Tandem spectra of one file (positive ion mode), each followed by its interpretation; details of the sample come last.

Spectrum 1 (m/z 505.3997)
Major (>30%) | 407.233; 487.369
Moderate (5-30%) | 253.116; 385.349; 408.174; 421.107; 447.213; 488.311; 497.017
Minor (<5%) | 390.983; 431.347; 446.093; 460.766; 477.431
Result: Ion formula probably C30H53N2O4+. This scan alone may not settle the call. Some main peaks are unassigned, so the spectrum may be mixed. RT = 1374 s

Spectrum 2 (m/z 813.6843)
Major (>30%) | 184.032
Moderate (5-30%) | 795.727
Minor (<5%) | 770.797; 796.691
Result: Likely the lipid SM 42:2;O2 (C47H93N2O6P, [M+H]+). This scan alone may not settle the call. RT = 1401 s

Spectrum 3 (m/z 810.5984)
Major (>30%) | 146.982 [C2H5NaO4P+]; 605.551; 627.533
Moderate (5-30%) | 467.254 [C23H41NaO6P+]; 751.526 [C41H77NaO8P+ loss of C3H9N]; 810.600 [C44H86NNaO8P+ precursor]
Minor (<5%) | 95.085; 109.101; 184.074; 265.253; 267.268; 469.270; 504.346; 506.361
Result: Ion formula C44H86NNaO8P+; adduct and structure open. This scan alone may not settle the call. RT = 1315 s

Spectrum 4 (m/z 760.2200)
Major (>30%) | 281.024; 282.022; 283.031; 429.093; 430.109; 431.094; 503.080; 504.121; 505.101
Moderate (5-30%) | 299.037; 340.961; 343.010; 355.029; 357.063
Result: Likely siloxane background ion. This scan alone may not settle the call. RT = 1361 s

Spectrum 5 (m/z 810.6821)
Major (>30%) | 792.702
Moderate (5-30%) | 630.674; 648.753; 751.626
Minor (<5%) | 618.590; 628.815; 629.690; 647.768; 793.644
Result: Ion formula probably C48H92NO8+. This scan alone may not settle the call. Some main peaks are unassigned, so the spectrum may be mixed. RT = 1402 s

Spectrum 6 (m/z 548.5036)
Major (>30%) | 107.049 [C7H7O+]; 149.060 [C9H9O2+]
Moderate (5-30%) | 163.112 [C11H15O+]; 167.070 [C9H11O3+]
Minor (<5%) | 121.065; 205.122; 219.174 [C15H23O+]; 419.351
Result: [M+NH4]+ of C35H62O3; probably Irganox 1076, CCCCCCCCCCCCCCCCCCOC(=O)CCc1cc(C(C)(C)C)c(O)c(C(C)(C)C)c1 or a near isomer. Class: Fatty Acyls. RT = 1393 s.
Candidates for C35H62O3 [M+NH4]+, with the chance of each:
  Irganox 1076, CCCCCCCCCCCCCCCCCCOC(=O)CCc1cc(C(C)(C)C)c(O)c(C(C)(C)C)c1 0.82
  not listed 0.18

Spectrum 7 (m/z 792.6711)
Major (>30%) | 264.269 [C18H34N+]
Moderate (5-30%) | 252.269 [C17H34N+]; 265.272; 282.280 [C18H36NO+]
Minor (<5%) | 253.273; 266.285; 283.283; 600.610; 612.609; 614.625; 615.629; 630.620
Result: Likely the lipid HexCer 42:2;O2 (C48H91NO8, [M+H-H2O]+). RT = 1399 s

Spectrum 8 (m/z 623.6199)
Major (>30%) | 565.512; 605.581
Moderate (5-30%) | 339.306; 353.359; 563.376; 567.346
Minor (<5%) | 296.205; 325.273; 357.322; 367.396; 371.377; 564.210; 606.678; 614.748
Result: Likely inorganic or metal-containing ion. This scan alone may not settle the call. RT = 1366 s

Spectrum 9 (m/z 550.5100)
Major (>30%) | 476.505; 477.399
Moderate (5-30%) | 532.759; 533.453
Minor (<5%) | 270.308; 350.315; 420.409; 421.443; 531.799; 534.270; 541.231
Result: Ion formula probably C35H66NO3+. What was isolated is the M+2 isotope of that ion. RT = 1398 s

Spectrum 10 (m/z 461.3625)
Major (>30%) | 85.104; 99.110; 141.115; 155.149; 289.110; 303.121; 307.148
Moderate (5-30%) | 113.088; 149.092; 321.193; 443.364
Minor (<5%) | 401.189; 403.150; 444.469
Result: Ion formula C29H49O4+; adduct and structure open. This scan alone may not settle the call. Some main peaks are unassigned, so the spectrum may be mixed. RT = 1339 s

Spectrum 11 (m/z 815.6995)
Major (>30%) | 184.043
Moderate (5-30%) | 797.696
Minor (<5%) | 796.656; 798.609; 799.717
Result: Likely the lipid SM 42:1;O2 (C47H95N2O6P, [M+H]+). This scan alone may not settle the call. RT = 1407 s

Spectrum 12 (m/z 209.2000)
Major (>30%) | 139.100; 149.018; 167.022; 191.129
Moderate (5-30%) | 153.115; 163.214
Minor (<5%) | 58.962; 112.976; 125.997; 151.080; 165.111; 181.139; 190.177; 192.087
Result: Likely siloxane background ion. This scan alone may not settle the call. RT = 1372 s

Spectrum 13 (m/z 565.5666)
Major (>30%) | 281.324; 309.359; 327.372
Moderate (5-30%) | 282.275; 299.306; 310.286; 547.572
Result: Ion formula C36H73N2O2+; adduct and structure open. This scan alone may not settle the call. Some main peaks are unassigned, so the spectrum may be mixed. RT = 1364 s

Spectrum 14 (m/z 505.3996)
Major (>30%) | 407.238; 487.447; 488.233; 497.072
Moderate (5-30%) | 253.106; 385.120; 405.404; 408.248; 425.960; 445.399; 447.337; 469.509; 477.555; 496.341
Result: Ion formula probably C30H53N2O4+. This scan alone may not settle the call. Some main peaks are unassigned, so the spectrum may be mixed. RT = 1326 s

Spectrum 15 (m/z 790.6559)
Major (>30%) | 262.254 [C18H32N+]
Moderate (5-30%) | 250.254 [C17H32N+]; 264.269 [C18H34N+]; 280.264 [C18H34NO+]; 612.609 [C42H78NO+]
Minor (<5%) | 184.074; 252.269; 263.258; 282.280; 598.594; 610.594; 628.604 [C42H78NO2+]; 790.659 [C48H88NO7+ precursor]
Result: A weak lead: HexCer 42:3;O2, C48H89NO8, [M+H-H2O]+. RT = 1346 s

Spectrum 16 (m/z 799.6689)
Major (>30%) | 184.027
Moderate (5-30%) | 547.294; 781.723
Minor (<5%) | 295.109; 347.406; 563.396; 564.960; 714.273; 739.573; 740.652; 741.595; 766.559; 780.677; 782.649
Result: Ion formula C46H92N2O6P+; adduct and structure open. This scan alone may not settle the call. RT = 1373 s

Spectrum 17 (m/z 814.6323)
Major (>30%) | 184.039 [C11H6NO2+]
Moderate (5-30%) | 754.612 [C44H85NO6P+ loss of C2H4O2]; 755.564
Minor (<5%) | 504.357; 550.408; 630.546; 631.648; 753.647; 796.678; 797.721
Result: Ion C46H89NO8P+, likely [M+H]+ of C46H88NO8P; structure open. Class: Glycerophospholipids. RT = 1317 s

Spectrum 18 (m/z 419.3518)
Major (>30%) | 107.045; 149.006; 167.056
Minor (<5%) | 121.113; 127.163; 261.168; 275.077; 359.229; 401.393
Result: Ion formula probably C27H47O3+. This scan alone may not settle the call. Some main peaks are unassigned, so the spectrum may be mixed. RT = 1396 s

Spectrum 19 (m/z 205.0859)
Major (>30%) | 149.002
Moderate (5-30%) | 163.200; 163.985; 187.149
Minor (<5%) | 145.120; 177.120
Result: Ion formula probably C12H13O3+. This scan alone may not settle the call. Some main peaks are unassigned, so the spectrum may be mixed. RT = 1340 s

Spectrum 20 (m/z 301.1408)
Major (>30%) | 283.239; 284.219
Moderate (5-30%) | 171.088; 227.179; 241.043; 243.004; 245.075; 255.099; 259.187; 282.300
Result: Ion formula probably C16H22NaO4+. RT = 1333 s

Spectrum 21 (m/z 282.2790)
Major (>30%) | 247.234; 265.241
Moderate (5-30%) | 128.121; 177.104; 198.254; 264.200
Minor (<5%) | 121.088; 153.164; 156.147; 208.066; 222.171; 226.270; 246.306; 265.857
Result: Ion formula C18H36NO+; adduct and structure open. RT = 1420 s

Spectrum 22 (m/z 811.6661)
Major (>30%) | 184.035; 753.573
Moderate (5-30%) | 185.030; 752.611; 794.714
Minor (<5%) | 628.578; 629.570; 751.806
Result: Ion formula probably C47H92N2O6P+. This scan alone may not settle the call. RT = 1321 s

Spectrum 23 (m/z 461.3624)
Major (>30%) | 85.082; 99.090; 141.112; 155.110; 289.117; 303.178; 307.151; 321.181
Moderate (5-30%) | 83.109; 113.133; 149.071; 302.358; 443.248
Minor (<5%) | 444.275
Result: Ion formula C29H49O4+; adduct and structure open. This scan alone may not settle the call. Some main peaks are unassigned, so the spectrum may be mixed. RT = 1369 s

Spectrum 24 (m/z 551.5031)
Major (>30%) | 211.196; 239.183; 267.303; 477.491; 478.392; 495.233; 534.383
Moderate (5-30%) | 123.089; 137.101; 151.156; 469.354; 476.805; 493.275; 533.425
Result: Ion formula C35H67O4+; adduct and structure open. This scan alone may not settle the call. RT = 1393 s

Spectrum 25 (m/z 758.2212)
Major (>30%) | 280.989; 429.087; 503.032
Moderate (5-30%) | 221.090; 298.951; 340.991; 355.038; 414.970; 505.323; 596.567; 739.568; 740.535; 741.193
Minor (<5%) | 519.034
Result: Likely siloxane background ion. This scan alone may not settle the call. RT = 1368 s

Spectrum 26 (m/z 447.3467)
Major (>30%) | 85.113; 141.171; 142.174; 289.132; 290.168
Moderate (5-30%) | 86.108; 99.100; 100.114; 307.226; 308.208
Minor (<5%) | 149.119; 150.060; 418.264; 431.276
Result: Ion formula probably C28H47O4+. Some main peaks are unassigned, so the spectrum may be mixed. RT = 1329 s

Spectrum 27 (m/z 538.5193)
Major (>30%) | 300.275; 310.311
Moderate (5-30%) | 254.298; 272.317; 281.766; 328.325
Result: Ion C34H68NO3+, likely [M+H]+ of C34H67NO3; structure open. Some main peaks are unassigned, so the spectrum may be mixed. RT = 1329 s

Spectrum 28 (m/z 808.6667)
Major (>30%) | 790.656 [C48H88NO7+ loss of H2O]
Moderate (5-30%) | 628.623 [C39H82NO4+]; 646.600 [C38H80NO6+]; 749.567
Minor (<5%) | 184.142; 610.673; 625.632; 627.612; 639.567; 748.492; 791.349
Result: Likely the lipid HexCer 42:2;O3 (C48H91NO9, [M+H-H2O]+). This scan alone may not settle the call. RT = 1345 s

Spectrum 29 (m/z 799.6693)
Major (>30%) | 184.041
Moderate (5-30%) | 781.658 [C46H90N2O5P+ loss of H2O]
Minor (<5%) | 547.409
Result: Ion C46H92N2O6P+, likely [M+H]+ of C46H91N2O6P; structure open. This scan alone may not settle the call. RT = 1351 s

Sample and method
Instrument: LTQ Velos ETD
This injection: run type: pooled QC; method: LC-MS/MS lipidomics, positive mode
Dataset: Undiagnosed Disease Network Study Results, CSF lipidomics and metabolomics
